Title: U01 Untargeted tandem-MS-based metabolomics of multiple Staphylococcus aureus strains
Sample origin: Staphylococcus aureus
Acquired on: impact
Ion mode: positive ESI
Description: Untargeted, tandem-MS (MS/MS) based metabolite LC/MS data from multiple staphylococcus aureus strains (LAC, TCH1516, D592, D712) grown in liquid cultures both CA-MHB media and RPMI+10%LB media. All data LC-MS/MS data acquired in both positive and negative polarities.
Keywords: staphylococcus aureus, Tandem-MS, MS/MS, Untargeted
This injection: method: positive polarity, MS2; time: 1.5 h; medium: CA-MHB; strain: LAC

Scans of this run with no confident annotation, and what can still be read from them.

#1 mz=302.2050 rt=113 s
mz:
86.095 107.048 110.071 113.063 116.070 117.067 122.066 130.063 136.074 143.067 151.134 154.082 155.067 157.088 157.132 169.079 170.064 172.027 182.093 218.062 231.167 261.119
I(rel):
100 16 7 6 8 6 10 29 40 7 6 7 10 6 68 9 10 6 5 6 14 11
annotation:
[C5H12N+] [C7H7O+] [C5H8N3+] - [C5H10NO2+] [C4H9N2O2+] - [C9H8N+] [C8H10NO+] - - [C3H12N3O4+] - - [C8H17N2O+] - - - - - [C11H23N2O3+] -
Call: C14H28N3O4+; most likely C14H27N3O4 as [M+H]+. No structure assigned. A better scan would help confirm this. (p = 0.77)

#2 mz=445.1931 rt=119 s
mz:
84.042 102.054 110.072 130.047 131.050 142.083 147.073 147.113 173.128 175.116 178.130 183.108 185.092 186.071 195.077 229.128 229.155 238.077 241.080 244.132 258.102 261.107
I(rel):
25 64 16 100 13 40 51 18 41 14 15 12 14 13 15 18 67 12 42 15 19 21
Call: Fragments with one fitting formula: 102.054 C4H8NO2+. No formula scored well. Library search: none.

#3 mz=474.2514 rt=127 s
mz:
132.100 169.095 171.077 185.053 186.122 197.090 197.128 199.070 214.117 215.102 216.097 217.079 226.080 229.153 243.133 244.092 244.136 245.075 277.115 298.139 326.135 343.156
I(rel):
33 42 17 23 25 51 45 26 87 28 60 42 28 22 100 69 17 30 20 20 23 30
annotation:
- - [C7H11N2O3+] - [C8H16N3O2+] [C9H13N2O3+] [C10H17N2O2+] [C8H11N2O4+] [C9H16N3O3+] [C9H15N2O4+] [C8H14N3O4+] - [C9H12N3O4+] [C11H21N2O3+] [C11H19N2O4+] [C9H14N3O5+] - [C9H13N2O6+] - [C13H20N3O5+] - -
Call: C20H36N5O8+; most likely C20H35N5O8 as [M+H]+. No structure assigned. A better scan would help confirm this. (p = 0.89).
Chance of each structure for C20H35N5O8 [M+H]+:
  CC(C)CC(NC(=O)C(CCC(=O)O)NC(=O)C(CC(N)=O)NC(=O)C(N)C(C)C)C(=O)O (in silico): 0.09
  CCC(C)C(NC(=O)C(CCC(=O)O)NC(=O)C(CC(N)=O)NC(=O)C(N)C(C)C)C(=O)O (in silico): 0.03
  other: 0.88

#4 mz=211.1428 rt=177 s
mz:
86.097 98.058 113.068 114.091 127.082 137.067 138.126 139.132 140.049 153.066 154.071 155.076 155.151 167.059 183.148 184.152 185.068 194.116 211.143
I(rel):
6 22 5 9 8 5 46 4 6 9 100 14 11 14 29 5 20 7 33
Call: The ion is C11H19N2O2+. A better scan would help confirm this. Much of the strong signal is not assigned to this ion.

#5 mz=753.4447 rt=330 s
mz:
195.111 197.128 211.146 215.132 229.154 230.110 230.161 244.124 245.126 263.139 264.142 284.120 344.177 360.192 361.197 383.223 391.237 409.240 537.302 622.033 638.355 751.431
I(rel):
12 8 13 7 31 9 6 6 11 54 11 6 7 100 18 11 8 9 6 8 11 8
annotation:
[C10H15N2O2+] [C10H17N2O2+] [C16H19+] - [C11H21N2O3+] - [C9H20N5O2+] [C5H18N5O6+] - [C14H19N2O3+] - - - - - - - - - - [C34H48N5O7+] -
Call: Best ion formula, uncertain: C35H61N8O10+. The call may need more than this one scan. (p = 0.54)
